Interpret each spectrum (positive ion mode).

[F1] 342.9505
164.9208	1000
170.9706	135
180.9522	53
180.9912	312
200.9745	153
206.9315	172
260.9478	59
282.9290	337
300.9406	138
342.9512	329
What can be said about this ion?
Reads as inorganic or metal-containing ion. RT 16 s.

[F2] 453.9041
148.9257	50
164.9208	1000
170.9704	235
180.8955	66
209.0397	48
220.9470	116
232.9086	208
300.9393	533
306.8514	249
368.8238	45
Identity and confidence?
Reads as inorganic or metal-containing ion. RT 17 s.

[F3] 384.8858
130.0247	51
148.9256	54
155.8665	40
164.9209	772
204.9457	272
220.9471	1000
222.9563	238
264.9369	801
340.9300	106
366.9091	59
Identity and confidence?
Reads as inorganic or metal-containing ion. RT 18 s.

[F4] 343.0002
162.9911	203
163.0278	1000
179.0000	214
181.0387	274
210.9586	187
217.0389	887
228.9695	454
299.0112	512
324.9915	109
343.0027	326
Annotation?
Neutral losses: H2O to 324.9915, CO2 to 299.0112, C5H8O4 to 210.9586. No formula scored well. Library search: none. RT 20 s.

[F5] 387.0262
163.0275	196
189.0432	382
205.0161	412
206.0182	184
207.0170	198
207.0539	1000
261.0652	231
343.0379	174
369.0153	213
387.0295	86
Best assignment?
Neutral losses: H2O to 369.0153, CO2 to 343.0379. Formula candidates: C15H10F3N2O5S+ (94% of fragment height). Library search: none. RT 23 s.

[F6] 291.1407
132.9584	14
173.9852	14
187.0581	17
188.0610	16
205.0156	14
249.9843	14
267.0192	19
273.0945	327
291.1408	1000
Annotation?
Ion formula C11H24NaO7+; adduct and structure open. This ion alone may not settle the call. RT 43 s.

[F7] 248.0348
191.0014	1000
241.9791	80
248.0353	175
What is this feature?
Formula candidates: C9H12Cl2N3O+ (53% of fragment height). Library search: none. RT 62 s.

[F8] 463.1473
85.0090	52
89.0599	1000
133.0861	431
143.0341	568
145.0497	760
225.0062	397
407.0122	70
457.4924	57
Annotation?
[M+H]+ of C16H30O13S; a weak lead is O=C(O)CC(C(=O)OCCOCCOCCOCCOCCOCCO)S(=O)(=O)O or something close to it. RT 92 s.
Chance of each structure for C16H30O13S [M+H]+: 32% O=C(O)CC(C(=O)OCCOCCOCCOCCOCCOCCO)S(=O)(=O)O; 3% O=C(CC(C(=O)O)S(=O)(=O)O)OCCOCCOCCOCCOCCOCCO (in silico); 65% not listed
Peak formulas, by exact mass: 89.0599 C4H9O2+; 143.0341 C6H7O4+; 145.0497 C6H9O4+; 225.0062 C6H9O7S+

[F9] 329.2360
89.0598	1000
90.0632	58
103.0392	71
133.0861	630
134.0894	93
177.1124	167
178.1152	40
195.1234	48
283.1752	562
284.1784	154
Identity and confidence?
Best ion formula, uncertain: C14H34NO7+. What was isolated is the M+1 isotope of that ion. RT 93 s.

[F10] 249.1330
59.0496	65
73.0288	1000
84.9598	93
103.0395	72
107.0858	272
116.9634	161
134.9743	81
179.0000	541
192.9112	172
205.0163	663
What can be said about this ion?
Ion formula C11H21O6+; adduct and structure open. This ion alone may not settle the call. RT 125 s.

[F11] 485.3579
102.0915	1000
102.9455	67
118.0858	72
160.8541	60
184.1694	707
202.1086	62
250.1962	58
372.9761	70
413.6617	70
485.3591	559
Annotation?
Likely formula C26H48N2O6 ([M+H]+, ion C26H49N2O6+). RT 126 s.
Chance of each structure for C26H48N2O6 [M+H]+: 46% CC1(C)CC(OC(=O)CCC(=O)OC2CC(C)(C)N(CCO)C(C)(C)C2)CC(C)(C)N1CCO; 11% CCON1C(C)(C)CC(OC(=O)CCC(=O)OC2CC(C)(C)N(OCC)C(C)(C)C2)CC1(C)C; 4% CC1(C)CC(C(CC(=O)O)(C(=O)O)C2CC(C)(C)N(CCO)C(C)(C)C2)CC(C)(C)N1CCO; 3% CC(C)C1CC(OC(=O)CCC(=O)OC2CC(C(C)C)N(O)C(C(C)C)C2)CC(C(C)C)N1O; 3% CC(O)N1C(C)(C)CC(OC(=O)CCC(=O)OC2CC(C)(C)N(C(C)O)C(C)(C)C2)CC1(C)C; 33% not listed
Peak formulas, by exact mass: 102.0915 C5H12NO+; 118.0858 C5H12NO2+; 184.1694 C11H22NO+; 202.1086 C9H16NO4+; 485.3591 C26H49N2O6+ precursor

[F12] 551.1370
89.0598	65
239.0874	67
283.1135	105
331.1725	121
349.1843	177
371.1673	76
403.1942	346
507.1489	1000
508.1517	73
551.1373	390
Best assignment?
Neutral losses: CO2 to 507.1489. Fragments with one fitting formula: 89.0598 C4H9O2+. No formula scored well. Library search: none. RT 132 s.

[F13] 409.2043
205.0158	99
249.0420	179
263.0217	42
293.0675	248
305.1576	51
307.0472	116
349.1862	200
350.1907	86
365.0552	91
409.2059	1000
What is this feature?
No formula scored well. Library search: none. RT 133 s.

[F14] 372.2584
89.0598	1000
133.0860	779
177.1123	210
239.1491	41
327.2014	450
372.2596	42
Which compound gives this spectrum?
Likely formula C16H34O8 ([M+NH4]+, ion C16H38NO8+). RT 133 s.
Chance of each structure for C16H34O8 [M+NH4]+: 30% CCOCCOCCOCCOCCOCCOCCOCCO; 5% CCC(O)COCCOCCOCCOCCOCCOCCO; 65% not listed
Peak formulas, by exact mass: 89.0598 C4H9O2+; 239.1491 C10H23O6+; 327.2014 C14H31O8+ (loss of C2H7N); 372.2596 C16H38NO8+ precursor

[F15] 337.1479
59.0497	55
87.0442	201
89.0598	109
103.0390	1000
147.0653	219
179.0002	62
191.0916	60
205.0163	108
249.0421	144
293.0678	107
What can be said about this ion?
Best ion formula, uncertain: C14H25O9+. This ion alone may not settle the call. RT 133 s.
Peak formulas, by exact mass: 59.0497 C3H7O+; 87.0442 C4H7O2+; 89.0598 C4H9O2+; 103.0390 C4H7O3+; 147.0653 C6H11O4+; 191.0916 C8H15O5+

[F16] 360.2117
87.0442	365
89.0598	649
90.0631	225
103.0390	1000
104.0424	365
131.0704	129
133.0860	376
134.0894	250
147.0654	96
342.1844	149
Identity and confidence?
Likely formula C16H29N3O6 ([M+H]+, ion C16H30N3O6+). A better scan would help confirm this. RT 138 s.
Peak formulas, by exact mass: 87.0442 C4H7O2+; 89.0598 C4H9O2+; 103.0390 C4H7O3+; 131.0704 C6H11O3+; 147.0654 C6H11O4+

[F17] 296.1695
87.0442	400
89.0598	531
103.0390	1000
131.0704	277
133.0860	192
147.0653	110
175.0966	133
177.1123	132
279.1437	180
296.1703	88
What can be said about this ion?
Tentatively 1,4,7,10,13,16-hexaoxacyclooctadecan-2-one, O=C1COCCOCCOCCOCCOCCO1 (C12H22O7, [M+NH4]+). RT 139 s.
Chance of each structure for C12H22O7 [M+NH4]+: 66% 1,4,7,10,13,16-hexaoxacyclooctadecan-2-one, O=C1COCCOCCOCCOCCOCCO1; 34% not listed
Peak formulas, by exact mass: 87.0442 C4H7O2+; 89.0598 C4H9O2+; 103.0390 C4H7O3+; 131.0704 C6H11O3+; 147.0653 C6H11O4+; 175.0966 C8H15O4+; 279.1437 C12H23O7+ (loss of NH3); 296.1703 C12H26NO7+ precursor

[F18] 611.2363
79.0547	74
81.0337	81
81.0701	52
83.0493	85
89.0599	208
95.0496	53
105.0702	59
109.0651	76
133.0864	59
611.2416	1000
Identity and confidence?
Fragments with one fitting formula: 105.0702 C8H9+, 95.0496 C6H7O+, 89.0599 C4H9O2+, 81.0701 C6H9+, 79.0547 C6H7+. Possible markers: 89.0599 (polyethylene glycol unit). No formula scored well. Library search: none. RT 146 s.

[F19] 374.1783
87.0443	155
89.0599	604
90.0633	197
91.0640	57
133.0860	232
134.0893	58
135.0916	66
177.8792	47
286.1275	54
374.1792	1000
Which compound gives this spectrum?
Fragments with one fitting formula: 135.0916 C8H11N2+, 89.0599 C4H9O2+, 87.0443 C4H7O2+. Possible markers: 89.0599 (polyethylene glycol unit). No formula scored well. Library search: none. RT 152 s.

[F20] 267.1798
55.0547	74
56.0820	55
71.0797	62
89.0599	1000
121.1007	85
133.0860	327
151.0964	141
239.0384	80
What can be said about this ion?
Likely formula C12H26O6 ([M+H]+, ion C12H27O6+). RT 152 s.
Peak formulas, by exact mass: 55.0547 C4H7+; 89.0599 C4H9O2+; 121.1007 C9H13+; 151.0964 C6H15O4+

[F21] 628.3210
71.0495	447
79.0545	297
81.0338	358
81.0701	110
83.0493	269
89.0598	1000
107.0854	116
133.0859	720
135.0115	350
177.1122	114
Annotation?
Fragments with one fitting formula: 107.0854 C8H11+, 89.0598 C4H9O2+, 81.0701 C6H9+, 81.0338 C5H5O+, 79.0545 C6H7+, 71.0495 C4H7O+. Possible markers: 89.0598 (polyethylene glycol unit). No formula scored well. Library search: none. RT 155 s.

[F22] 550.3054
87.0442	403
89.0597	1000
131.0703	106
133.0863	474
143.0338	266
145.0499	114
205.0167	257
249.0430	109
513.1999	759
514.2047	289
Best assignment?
Likely formula C22H44O14 ([M+NH4]+, ion C22H48NO14+). A better scan would help confirm this. RT 163 s.
Peak formulas, by exact mass: 87.0442 C4H7O2+; 89.0597 C4H9O2+; 131.0703 C6H11O3+; 143.0338 C6H7O4+; 145.0499 C6H9O4+

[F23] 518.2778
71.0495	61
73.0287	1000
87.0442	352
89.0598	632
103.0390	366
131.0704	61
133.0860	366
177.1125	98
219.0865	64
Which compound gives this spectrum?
Likely formula C21H40O13 ([M+NH4]+, ion C21H44NO13+). RT 185 s.
Chance of each structure for C21H40O13 [M+NH4]+: 12% O=COCCOCCOCCOCCOCCOCCOCCOCCOCCOCC(=O)O (in silico); 5% COC(=O)COCCOCCOCCOCCOCCOCCOCCOCCOCC(=O)O; 83% not listed
Peak formulas, by exact mass: 71.0495 C4H7O+; 73.0287 C3H5O2+; 87.0442 C4H7O2+; 89.0598 C4H9O2+; 103.0390 C4H7O3+; 131.0704 C6H11O3+; 219.0865 C9H15O6+

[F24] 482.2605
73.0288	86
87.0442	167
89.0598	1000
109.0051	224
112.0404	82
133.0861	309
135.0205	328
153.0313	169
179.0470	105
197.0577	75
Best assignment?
Fragments with one fitting formula: 112.0404 C5H6NO2+, 89.0598 C4H9O2+, 87.0442 C4H7O2+, 73.0288 C3H5O2+. Possible markers: 89.0598 (polyethylene glycol unit). No formula scored well. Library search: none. RT 187 s.

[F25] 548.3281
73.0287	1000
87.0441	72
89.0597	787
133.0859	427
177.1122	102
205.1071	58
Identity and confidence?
Likely formula C23H46O13 ([M+NH4]+, ion C23H50NO13+). RT 187 s.
Chance of each structure for C23H46O13 [M+NH4]+: 20% O=COCCOCCOCCOCCOCCOCCOCCOCCOCCOCCOCCO (in silico); 80% not listed
Peak formulas, by exact mass: 73.0287 C3H5O2+; 87.0441 C4H7O2+; 89.0597 C4H9O2+; 205.1071 C9H17O5+

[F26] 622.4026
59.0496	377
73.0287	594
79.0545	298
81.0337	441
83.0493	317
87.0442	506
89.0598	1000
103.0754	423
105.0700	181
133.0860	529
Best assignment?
Fragments with one fitting formula: 105.0700 C8H9+, 89.0598 C4H9O2+, 87.0442 C4H7O2+, 79.0545 C6H7+, 73.0287 C3H5O2+, 59.0496 C3H7O+. Possible markers: 89.0598 (polyethylene glycol unit). No formula scored well. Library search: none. RT 197 s.

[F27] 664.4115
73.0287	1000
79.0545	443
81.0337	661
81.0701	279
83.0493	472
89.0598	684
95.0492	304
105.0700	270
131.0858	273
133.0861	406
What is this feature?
Best ion formula, uncertain: C29H62NO15+. This ion alone may not settle the call. RT 198 s.
Peak formulas, by exact mass: 73.0287 C3H5O2+; 79.0545 C6H7+; 81.0337 C5H5O+; 81.0701 C6H9+; 83.0493 C5H7O+; 89.0598 C4H9O2+; 95.0492 C6H7O+; 105.0700 C8H9+; 131.0858 C10H11+

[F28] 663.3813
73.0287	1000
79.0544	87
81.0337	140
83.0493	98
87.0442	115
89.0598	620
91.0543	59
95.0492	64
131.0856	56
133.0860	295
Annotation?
Likely formula C29H58O16 ([M+H]+, ion C29H59O16+). RT 202 s.
Chance of each structure for C29H58O16 [M+H]+: 13% O=COCCOCCOCCOCCOCCOCCOCCOCCOCCOCCOCCOCCOCCOCCO (in silico); 11% O=C(O)CCOCCOCCOCCOCCOCCOCCOCCOCCOCCOCCOCCOCCOCCO; 76% not listed
Peak formulas, by exact mass: 73.0287 C3H5O2+; 79.0544 C6H7+; 81.0337 C5H5O+; 83.0493 C5H7O+; 87.0442 C4H7O2+; 89.0598 C4H9O2+; 91.0543 C7H7+; 95.0492 C6H7O+; 131.0856 C10H11+

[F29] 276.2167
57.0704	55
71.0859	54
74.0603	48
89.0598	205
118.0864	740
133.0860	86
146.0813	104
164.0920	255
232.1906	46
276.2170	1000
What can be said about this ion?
Likely formula C14H30NO4 ([M]+, ion C14H30NO4+). Class: Carboxylic acids and derivatives. RT 203 s.
Chance of each structure for C14H30NO4 [M]+: 15% CCCCCCCC[N+](CCO)(CCO)CC(=O)O (in silico); 85% not listed
Peak formulas, by exact mass: 57.0704 C4H9+; 71.0859 C5H11+; 74.0603 C3H8NO+; 118.0864 C5H12NO2+; 146.0813 C6H12NO3+; 164.0920 C6H14NO4+; 232.1906 C12H26NO3+ (loss of C2H4O); 276.2170 C14H30NO4+ precursor

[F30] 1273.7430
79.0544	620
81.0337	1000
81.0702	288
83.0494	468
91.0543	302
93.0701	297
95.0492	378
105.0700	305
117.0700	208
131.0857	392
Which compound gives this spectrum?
Fragments with one fitting formula: 131.0857 C10H11+, 117.0700 C9H9+, 105.0700 C8H9+, 93.0701 C7H9+, 91.0543 C7H7+, 83.0494 C5H7O+, 81.0702 C6H9+, 79.0544 C6H7+. Possible markers: 91.0543 (benzyl or tropylium). No formula scored well. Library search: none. RT 226 s.

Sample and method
Acquired on: Q Exactive
Run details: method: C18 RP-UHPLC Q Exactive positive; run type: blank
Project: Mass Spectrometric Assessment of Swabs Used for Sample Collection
Keywords: Swab, metabolomics, GNPS, feces
